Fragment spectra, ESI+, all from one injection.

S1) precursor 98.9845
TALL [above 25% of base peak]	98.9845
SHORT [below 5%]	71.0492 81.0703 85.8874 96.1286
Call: Ion formula probably H4O4P+. Possibly formed in the source. Retention time: 999 s. CE 40.

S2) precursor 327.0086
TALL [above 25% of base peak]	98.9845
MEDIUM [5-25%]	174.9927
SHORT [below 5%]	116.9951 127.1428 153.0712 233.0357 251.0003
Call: Ion formula probably C9H19Cl3O4P+. Likely class: Organic phosphoric acids and derivatives. Retention time: 999 s. CE 40.
Ranked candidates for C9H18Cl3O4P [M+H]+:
- 0.30 Tris(1-chloro-2-propyl)phosphate, CC(CCl)OP(=O)(OC(C)CCl)OC(C)CCl
- 0.04 Tris(2-chloropropyl) phosphate, CC(Cl)COP(=O)(OCC(C)Cl)OCC(C)Cl
- 0.66 not listed

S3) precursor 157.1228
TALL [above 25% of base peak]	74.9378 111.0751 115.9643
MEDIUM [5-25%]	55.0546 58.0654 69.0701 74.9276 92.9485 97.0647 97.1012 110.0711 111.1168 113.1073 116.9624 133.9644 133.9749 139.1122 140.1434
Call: Small ions: 139.1122 C9H15O+, 113.1073 C6H13N2+, 111.1168 C8H15+, 97.1012 C7H13+, 97.0647 C6H9O+, 69.0701 C5H9+, 55.0546 C4H7+. No formula scored well. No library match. The spectrum may be mixed. Retention time: 1001 s. CE 40.

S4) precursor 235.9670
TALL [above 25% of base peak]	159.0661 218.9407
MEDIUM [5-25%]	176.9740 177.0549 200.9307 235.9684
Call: Likely inorganic or metal-containing ion. Retention time: 1002 s. CE 40.

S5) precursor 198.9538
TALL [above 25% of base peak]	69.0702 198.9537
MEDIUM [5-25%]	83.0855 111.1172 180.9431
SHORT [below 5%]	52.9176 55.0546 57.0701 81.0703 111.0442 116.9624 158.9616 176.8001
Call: Composition CH6NaO6P2+; not identified further. Retention time: 999 s. CE 40.

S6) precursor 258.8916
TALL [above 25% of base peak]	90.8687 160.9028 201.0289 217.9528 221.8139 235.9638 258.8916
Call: Likely inorganic or metal-containing ion. Retention time: 1002 s. CE 40.

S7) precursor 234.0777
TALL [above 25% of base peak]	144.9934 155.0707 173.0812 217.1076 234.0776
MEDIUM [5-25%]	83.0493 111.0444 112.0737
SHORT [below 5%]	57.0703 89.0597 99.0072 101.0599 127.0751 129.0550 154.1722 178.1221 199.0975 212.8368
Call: Ion formula probably C7H17NNaO4S+. The spectrum may be mixed. Retention time: 1001 s. CE 40.

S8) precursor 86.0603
TALL [above 25% of base peak]	86.0603 [precursor]
MEDIUM [5-25%]	69.0338 [C4H5O+ loss of NH3]
SHORT [below 5%]	58.0653 [C3H8N+ loss of CO] 68.0498 [C4H6N+ loss of H2O]
Call: [M+H]+ of C4H7NO; a weak lead is 2-Pyrrolidinone, OC1=NCCC1 or something close to it. Retention time: 1000 s. CE 40.
Ranked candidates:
- 0.33 2-Pyrrolidinone, OC1=NCCC1 as [M+H]+
- 0.05 gamma-Aminobutyric acid, NCCCC(=O)O as [M+H-H2O]+
- 0.62 not listed

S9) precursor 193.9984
TALL [above 25% of base peak]	158.9611 [CH5O5P2+ loss of H2O + NH3] 176.9717 [CH7O6P2+ loss of NH3]
MEDIUM [5-25%]	72.0810 98.9844 123.0113
SHORT [below 5%]	59.0494 70.0653 71.0732 135.0445
Call: [M+NH4]+ of CH6O6P2, probably Medronic acid, O=P(O)(O)CP(=O)(O)O. Likely class: Organic phosphonic acids and derivatives. Retention time: 1000 s. CE 40.
Ranked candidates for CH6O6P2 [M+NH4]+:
- 0.80 Medronic acid, O=P(O)(O)CP(=O)(O)O
- 0.20 not listed

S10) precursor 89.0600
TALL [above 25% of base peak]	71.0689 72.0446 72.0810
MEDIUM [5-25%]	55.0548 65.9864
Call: Ion formula probably C4H9O2+. Possibly formed in the source. The spectrum may be mixed. Retention time: 999 s. CE 40.

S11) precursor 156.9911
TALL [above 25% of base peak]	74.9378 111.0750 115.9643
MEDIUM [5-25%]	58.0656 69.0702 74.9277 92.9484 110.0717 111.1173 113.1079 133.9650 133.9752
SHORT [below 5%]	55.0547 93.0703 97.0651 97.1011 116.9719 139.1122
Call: Likely inorganic or metal-containing ion. The spectrum may be mixed. Retention time: 1001 s. CE 40.

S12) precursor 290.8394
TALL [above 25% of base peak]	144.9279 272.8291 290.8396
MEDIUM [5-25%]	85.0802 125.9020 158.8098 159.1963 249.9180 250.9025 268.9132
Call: Likely inorganic or metal-containing ion. Retention time: 1001 s. CE 40.

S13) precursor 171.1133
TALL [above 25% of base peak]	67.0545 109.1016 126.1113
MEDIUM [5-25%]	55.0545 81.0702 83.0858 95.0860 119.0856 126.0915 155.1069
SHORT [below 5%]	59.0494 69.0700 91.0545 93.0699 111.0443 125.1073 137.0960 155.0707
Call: Composition C8H15N2O2+; not identified further. Retention time: 1002 s. CE 40.

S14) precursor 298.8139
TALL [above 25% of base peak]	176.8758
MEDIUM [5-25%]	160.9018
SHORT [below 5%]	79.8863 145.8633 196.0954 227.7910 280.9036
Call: Likely inorganic or metal-containing ion. Retention time: 1000 s. CE 40.

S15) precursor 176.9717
TALL [above 25% of base peak]	98.9845 158.9611 [CH5O5P2+ loss of H2O] 176.9717 [precursor]
MEDIUM [5-25%]	149.0237
SHORT [below 5%]	78.9947 97.0053 140.9509
Call: [M+H]+ of CH6O6P2; a weak lead is Medronic acid, O=P(O)(O)CP(=O)(O)O or something close to it. Likely class: Organic phosphonic acids and derivatives. Retention time: 1000 s. CE 40.
Ranked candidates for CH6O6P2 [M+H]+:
- 0.48 Medronic acid, O=P(O)(O)CP(=O)(O)O
- 0.52 not listed

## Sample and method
Instrument: Thermo Q Exactive HF-X Orbitrap
Method: positive ion data-dependent MS/MS
Run type: pooled QC
Sample: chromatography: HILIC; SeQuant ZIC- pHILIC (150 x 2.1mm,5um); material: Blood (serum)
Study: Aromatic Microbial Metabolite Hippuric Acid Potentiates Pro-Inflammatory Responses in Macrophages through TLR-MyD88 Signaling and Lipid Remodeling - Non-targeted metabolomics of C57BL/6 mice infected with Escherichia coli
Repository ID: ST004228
